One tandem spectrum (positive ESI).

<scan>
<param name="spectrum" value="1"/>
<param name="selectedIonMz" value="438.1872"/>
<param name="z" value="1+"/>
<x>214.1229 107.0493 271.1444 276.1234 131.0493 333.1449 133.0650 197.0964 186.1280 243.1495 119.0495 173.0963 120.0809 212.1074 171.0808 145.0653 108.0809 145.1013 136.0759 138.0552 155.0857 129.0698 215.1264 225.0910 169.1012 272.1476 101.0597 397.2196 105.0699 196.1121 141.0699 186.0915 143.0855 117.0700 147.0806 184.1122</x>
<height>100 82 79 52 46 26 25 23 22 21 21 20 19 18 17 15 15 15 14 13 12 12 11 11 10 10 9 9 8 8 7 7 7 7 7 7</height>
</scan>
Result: Tentative formulas, best first: C20H28N3O8+ (100% of fragment height). Fragments with one fitting formula: 169.1012 C13H13+, 155.0857 C12H11+, 145.1013 C11H13+, 143.0855 C11H11+, 141.0699 C11H9+, 138.0552 C7H8NO2+, 136.0759 C8H10NO+, 129.0698 C10H9+, 120.0809 C8H10N+, 117.0700 C9H9+, 108.0809 C7H10N+, 107.0493 C7H7O+, 105.0699 C8H9+. Elutes at 4.2 min.

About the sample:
Sample origin: Streptomyces sp.
Mass spectrometer: Q Exactive
Study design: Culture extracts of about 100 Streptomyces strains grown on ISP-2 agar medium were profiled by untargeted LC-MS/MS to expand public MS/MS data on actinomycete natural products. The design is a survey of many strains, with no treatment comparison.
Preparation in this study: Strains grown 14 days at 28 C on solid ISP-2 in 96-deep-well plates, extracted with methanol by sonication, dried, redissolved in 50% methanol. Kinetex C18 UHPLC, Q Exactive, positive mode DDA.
Time: 14 days
Material: culture extract
Medium: ISP-2 agar
Method: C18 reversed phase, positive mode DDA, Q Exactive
Extract: methanol
Dataset: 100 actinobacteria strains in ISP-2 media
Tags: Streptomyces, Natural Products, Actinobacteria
